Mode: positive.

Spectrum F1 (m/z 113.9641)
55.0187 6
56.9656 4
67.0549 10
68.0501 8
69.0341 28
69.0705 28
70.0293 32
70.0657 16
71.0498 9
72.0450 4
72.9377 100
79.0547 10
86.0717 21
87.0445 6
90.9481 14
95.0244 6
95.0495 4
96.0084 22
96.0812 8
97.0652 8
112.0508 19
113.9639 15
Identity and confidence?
No formula scored well. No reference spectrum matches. It comes off at 113 s.

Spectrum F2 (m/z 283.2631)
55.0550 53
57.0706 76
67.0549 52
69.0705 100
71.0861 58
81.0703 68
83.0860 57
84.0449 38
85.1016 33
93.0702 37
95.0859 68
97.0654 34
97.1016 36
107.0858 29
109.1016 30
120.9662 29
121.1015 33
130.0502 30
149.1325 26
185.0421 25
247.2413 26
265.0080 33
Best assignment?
By mass alone: 109.1016 C8H13+, 97.1016 C7H13+, 97.0654 C6H9O+, 95.0859 C7H11+, 85.1016 C6H13+, 83.0860 C6H11+, 81.0703 C6H9+, 71.0861 C5H11+, 69.0705 C5H9+, 67.0549 C5H7+, 57.0706 C4H9+, 55.0550 C4H7+. No formula scored well. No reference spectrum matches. It comes off at 113 s.

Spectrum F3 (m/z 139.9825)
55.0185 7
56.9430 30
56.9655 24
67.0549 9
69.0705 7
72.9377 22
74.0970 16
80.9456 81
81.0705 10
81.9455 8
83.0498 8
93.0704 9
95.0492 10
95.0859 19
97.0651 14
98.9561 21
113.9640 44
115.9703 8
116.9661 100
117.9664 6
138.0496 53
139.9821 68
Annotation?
Likely inorganic or metal-containing ion. A better scan would help confirm this. It comes off at 123 s.

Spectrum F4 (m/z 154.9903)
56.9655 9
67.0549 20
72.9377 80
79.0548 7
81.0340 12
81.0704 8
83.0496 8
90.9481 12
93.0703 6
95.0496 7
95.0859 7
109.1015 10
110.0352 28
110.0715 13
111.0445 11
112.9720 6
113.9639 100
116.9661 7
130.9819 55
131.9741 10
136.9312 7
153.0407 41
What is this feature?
Likely iron adduct ion: FeC4H7N2O+. A better scan would help confirm this. It comes off at 115 s.

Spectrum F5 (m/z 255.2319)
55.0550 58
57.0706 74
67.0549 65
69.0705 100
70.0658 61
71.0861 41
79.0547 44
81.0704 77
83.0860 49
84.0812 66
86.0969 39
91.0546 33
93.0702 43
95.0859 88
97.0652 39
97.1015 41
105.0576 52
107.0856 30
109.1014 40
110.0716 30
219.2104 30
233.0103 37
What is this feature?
By mass alone: 109.1014 C8H13+, 97.1015 C7H13+, 97.0652 C6H9O+, 95.0859 C7H11+, 83.0860 C6H11+, 81.0704 C6H9+, 71.0861 C5H11+, 69.0705 C5H9+, 67.0549 C5H7+, 57.0706 C4H9+, 55.0550 C4H7+. No formula scored well. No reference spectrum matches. It comes off at 118 s.

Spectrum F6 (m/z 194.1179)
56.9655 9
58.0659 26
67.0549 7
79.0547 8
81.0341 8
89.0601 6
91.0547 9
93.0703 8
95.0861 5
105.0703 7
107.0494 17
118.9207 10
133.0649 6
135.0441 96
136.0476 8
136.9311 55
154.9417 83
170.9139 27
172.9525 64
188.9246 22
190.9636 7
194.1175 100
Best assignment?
Likely formula C11H15NO2 ([M+H]+, ion C11H16NO2+). It comes off at 113 s.

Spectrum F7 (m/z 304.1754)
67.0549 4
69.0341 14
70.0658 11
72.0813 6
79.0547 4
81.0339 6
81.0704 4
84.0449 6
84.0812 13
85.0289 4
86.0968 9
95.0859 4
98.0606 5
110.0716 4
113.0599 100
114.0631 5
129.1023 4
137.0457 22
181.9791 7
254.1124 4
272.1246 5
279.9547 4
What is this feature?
Best ion formula, uncertain: C14H26NO6+. It comes off at 116 s.
Peaks:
- 69.0341 = C4H5O+
- 70.0658 = C4H8N+
- 72.0813 = C4H10N+
- 81.0339 = C5H5O+
- 81.0704 = C6H9+
- 84.0449 = C4H6NO+
- 84.0812 = C5H10N+
- 85.0289 = C4H5O2+
- 86.0968 = C5H12N+
- 95.0859 = C7H11+
- 98.0606 = C5H8NO+
- 113.0599 = C6H9O2+
- 137.0457 = C4H9O5+
Candidates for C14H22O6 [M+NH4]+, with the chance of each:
- C=C(C)C(=O)OCCOCCOCCOC(=O)C(=C)C 0.30
- C=C(C)COC(=O)COC(C)OCC(=O)OCC(=C)C 0.03
- not listed 0.67

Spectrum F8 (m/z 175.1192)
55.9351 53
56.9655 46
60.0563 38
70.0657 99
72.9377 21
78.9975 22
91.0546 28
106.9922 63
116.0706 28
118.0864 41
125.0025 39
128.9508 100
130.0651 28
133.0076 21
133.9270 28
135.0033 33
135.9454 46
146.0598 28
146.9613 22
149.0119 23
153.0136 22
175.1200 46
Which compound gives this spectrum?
The ion is C6H15N4O2+. Some main peaks are unassigned, so the spectrum may be mixed. It comes off at 118 s.

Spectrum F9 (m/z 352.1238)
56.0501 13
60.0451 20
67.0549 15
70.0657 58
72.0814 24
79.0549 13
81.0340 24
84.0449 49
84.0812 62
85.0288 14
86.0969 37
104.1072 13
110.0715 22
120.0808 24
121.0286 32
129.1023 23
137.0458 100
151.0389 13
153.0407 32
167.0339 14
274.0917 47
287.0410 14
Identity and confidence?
Likely formula C13H21NO10 ([M+H]+, ion C13H22NO10+). A better scan would help confirm this. It comes off at 118 s.
Peaks:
- 56.0501 = C3H6N+
- 60.0451 = C2H6NO+
- 67.0549 = C5H7+
- 70.0657 = C4H8N+
- 72.0814 = C4H10N+
- 79.0549 = C6H7+
- 81.0340 = C5H5O+
- 84.0449 = C4H6NO+
- 84.0812 = C5H10N+
- 85.0288 = C4H5O2+
- 86.0969 = C5H12N+
- 104.1072 = C5H14NO+
- 120.0808 = C8H10N+
- 121.0286 = C7H5O2+
- 137.0458 = C4H9O5+
- 151.0389 = C8H7O3+
- 153.0407 = C4H9O6+
- 167.0339 = C8H7O4+
- 274.0917 = C11H16NO7+
Candidates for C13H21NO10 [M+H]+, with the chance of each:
- N-Acetyl-9-O-acetylneuraminic acid, CC(=O)NC1C(O)CC(O)(C(=O)O)OC1C(O)C(O)COC(C)=O 0.10
- CC(=O)NC1C(OC(C)=O)CC(O)(C(=O)O)OC1C(O)C(O)CO 0.06
- 7-O-Acetyl-N-acetylneuraminic acid, CC(=O)NC1C(O)CC(O)(C(=O)O)OC1C(OC(C)=O)C(O)CO 0.05
- not listed 0.79

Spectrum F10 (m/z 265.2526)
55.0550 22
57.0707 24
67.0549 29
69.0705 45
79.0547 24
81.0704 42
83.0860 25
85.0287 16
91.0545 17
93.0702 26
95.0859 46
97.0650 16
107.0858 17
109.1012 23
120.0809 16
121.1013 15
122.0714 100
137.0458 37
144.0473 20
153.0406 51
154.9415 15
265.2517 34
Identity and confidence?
By mass alone: 121.1013 C9H13+, 109.1012 C8H13+, 107.0858 C8H11+, 95.0859 C7H11+, 93.0702 C7H9+, 83.0860 C6H11+, 81.0704 C6H9+, 79.0547 C6H7+, 69.0705 C5H9+, 67.0549 C5H7+, 57.0707 C4H9+, 55.0550 C4H7+. No formula scored well. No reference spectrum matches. It comes off at 112 s.

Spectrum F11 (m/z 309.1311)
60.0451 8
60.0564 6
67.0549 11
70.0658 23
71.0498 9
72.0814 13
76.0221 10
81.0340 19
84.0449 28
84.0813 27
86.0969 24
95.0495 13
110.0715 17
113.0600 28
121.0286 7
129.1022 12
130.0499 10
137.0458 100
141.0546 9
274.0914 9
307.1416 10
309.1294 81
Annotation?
By mass alone: 130.0499 C5H8NO3+, 95.0495 C6H7O+, 86.0969 C5H12N+, 84.0813 C5H10N+, 84.0449 C4H6NO+, 81.0340 C5H5O+, 72.0814 C4H10N+, 71.0498 C4H7O+, 70.0658 C4H8N+, 67.0549 C5H7+, 60.0451 C2H6NO+. Commonly read as 86.0969 (leucine or isoleucine immonium), 84.0813 (lysine or pipecolate immonium), 84.0449 (glutamate or glutamine fragment), though other structures fit. No formula scored well. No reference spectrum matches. It comes off at 121 s.

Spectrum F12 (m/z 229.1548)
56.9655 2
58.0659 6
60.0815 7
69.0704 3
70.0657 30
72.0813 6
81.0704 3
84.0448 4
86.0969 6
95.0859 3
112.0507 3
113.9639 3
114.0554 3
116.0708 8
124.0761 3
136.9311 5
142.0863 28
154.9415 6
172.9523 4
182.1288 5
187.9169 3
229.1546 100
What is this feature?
Best ion formula, uncertain: C11H21N2O3+. It comes off at 112 s.
Peaks:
- 58.0659 = C3H8N+
- 60.0815 = C3H10N+
- 69.0704 = C5H9+
- 70.0657 = C4H8N+
- 72.0813 = C4H10N+
- 81.0704 = C6H9+
- 84.0448 = C4H6NO+
- 86.0969 = C5H12N+
- 95.0859 = C7H11+
- 114.0554 = C5H8NO2+
- 116.0708 = C5H10NO2+
- 124.0761 = C7H10NO+
- 142.0863 = C7H12NO2+
- 229.1546 = precursor

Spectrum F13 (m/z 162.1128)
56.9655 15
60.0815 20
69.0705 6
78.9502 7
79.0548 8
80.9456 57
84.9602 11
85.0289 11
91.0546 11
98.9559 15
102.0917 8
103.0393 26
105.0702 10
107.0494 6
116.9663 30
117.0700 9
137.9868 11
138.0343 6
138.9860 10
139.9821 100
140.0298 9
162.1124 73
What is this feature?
The ion is C7H16NO3+. Some main peaks are unassigned, so the spectrum may be mixed. It comes off at 122 s.

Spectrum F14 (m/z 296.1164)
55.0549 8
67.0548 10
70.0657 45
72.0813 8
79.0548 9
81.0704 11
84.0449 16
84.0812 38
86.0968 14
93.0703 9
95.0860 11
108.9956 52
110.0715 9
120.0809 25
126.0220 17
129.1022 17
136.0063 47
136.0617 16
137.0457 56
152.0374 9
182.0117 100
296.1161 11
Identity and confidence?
By mass alone: 120.0809 C8H10N+, 95.0860 C7H11+, 93.0703 C7H9+, 86.0968 C5H12N+, 84.0812 C5H10N+, 84.0449 C4H6NO+, 81.0704 C6H9+, 79.0548 C6H7+, 72.0813 C4H10N+, 70.0657 C4H8N+, 67.0548 C5H7+, 55.0549 C4H7+. Commonly read as 120.0809 (phenylalanine immonium), 84.0812 (lysine or pipecolate immonium), 84.0449 (glutamate or glutamine fragment), though other structures fit. Ranked ion formulas (unconfirmed): C11H22NO6S+ (score 0.21, explains 92%). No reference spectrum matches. It comes off at 119 s.

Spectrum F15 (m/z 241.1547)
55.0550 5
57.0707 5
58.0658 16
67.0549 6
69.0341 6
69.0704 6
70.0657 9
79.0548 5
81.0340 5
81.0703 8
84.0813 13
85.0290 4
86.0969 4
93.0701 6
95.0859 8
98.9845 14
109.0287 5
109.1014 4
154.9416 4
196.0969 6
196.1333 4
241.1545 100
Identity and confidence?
Best ion formula, uncertain: C12H21N2O3+. This ion alone may not settle the call. It comes off at 116 s.
Peaks:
- 55.0550 = C4H7+
- 57.0707 = C4H9+
- 58.0658 = C3H8N+
- 67.0549 = C5H7+
- 69.0341 = C4H5O+
- 69.0704 = C5H9+
- 70.0657 = C4H8N+
- 79.0548 = C6H7+
- 81.0340 = C5H5O+
- 81.0703 = C6H9+
- 84.0813 = C5H10N+
- 85.0290 = C4H5O2+
- 86.0969 = C5H12N+
- 93.0701 = C7H9+
- 95.0859 = C7H11+
- 109.0287 = C6H5O2+
- 109.1014 = C8H13+
- 196.0969 = C10H14NO3+
- 196.1333 = C11H18NO2+
- 241.1545 = precursor

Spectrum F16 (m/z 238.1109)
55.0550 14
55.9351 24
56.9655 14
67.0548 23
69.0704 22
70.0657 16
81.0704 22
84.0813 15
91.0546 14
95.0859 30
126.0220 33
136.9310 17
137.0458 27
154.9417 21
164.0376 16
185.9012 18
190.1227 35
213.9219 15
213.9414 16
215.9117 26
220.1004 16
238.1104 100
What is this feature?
Losses from the precursor: H2O to 220.1004. By mass alone: 95.0859 C7H11+, 91.0546 C7H7+, 84.0813 C5H10N+, 81.0704 C6H9+, 70.0657 C4H8N+, 69.0704 C5H9+, 67.0548 C5H7+, 55.0550 C4H7+. Commonly read as 91.0546 (benzyl or tropylium), 84.0813 (lysine or pipecolate immonium), 70.0657 (proline immonium), though other structures fit. No formula scored well. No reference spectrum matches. It comes off at 116 s.

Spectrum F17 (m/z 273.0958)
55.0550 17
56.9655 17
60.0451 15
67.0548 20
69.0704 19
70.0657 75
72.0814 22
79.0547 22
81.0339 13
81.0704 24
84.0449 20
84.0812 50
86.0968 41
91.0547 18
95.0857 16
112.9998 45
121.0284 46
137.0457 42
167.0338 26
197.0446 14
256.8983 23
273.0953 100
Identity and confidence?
By mass alone: 95.0857 C7H11+, 91.0547 C7H7+, 86.0968 C5H12N+, 84.0812 C5H10N+, 84.0449 C4H6NO+, 81.0704 C6H9+, 81.0339 C5H5O+, 79.0547 C6H7+, 72.0814 C4H10N+, 70.0657 C4H8N+, 69.0704 C5H9+, 67.0548 C5H7+, 60.0451 C2H6NO+, 55.0550 C4H7+. Commonly read as 91.0547 (benzyl or tropylium), 86.0968 (leucine or isoleucine immonium), 84.0812 (lysine or pipecolate immonium), though other structures fit. No formula scored well. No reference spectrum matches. It comes off at 117 s.

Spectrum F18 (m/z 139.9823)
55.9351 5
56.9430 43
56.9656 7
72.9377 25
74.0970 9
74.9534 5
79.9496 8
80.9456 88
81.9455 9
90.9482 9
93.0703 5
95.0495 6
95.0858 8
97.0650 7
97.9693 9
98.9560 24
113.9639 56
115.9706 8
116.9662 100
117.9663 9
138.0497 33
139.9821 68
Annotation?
Likely inorganic or metal-containing ion. It comes off at 112 s.

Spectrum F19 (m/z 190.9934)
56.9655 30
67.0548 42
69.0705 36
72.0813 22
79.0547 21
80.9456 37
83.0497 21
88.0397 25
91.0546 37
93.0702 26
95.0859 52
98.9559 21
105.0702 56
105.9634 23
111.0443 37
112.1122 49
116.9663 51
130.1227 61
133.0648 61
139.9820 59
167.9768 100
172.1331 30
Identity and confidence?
Likely inorganic or metal-containing ion. A better scan would help confirm this. It comes off at 119 s.

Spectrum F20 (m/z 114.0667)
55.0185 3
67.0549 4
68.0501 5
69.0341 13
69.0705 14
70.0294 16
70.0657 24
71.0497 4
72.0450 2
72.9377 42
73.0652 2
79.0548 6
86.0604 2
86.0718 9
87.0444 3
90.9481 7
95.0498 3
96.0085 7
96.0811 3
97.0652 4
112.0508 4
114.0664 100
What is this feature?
Best ion formula, uncertain: C4H8N3O+. A better scan would help confirm this. It comes off at 122 s.

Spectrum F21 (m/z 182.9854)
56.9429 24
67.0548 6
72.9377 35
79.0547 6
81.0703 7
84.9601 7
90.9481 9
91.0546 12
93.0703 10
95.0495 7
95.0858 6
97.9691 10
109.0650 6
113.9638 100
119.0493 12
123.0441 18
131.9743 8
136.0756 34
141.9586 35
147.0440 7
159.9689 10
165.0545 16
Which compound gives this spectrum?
Likely inorganic or metal-containing ion. It comes off at 118 s.

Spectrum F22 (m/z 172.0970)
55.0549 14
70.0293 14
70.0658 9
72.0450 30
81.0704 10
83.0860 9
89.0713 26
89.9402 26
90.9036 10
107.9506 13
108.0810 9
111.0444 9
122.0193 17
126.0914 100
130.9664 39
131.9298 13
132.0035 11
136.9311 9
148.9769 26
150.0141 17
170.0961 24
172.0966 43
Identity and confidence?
Best ion formula, uncertain: C8H14NO3+. It comes off at 118 s.

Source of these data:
Sample origin: Mus musculus
Instrument: Q Exactive
Study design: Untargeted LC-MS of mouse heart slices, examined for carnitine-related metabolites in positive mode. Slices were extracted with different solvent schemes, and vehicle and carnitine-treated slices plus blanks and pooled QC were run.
Extract: methanol-water (1:1)
Method: C8 column, positive mode, Q Exactive
Latitude and longitude as deposited: 35.19 N, 97.44 W
Material: heart slices
Title: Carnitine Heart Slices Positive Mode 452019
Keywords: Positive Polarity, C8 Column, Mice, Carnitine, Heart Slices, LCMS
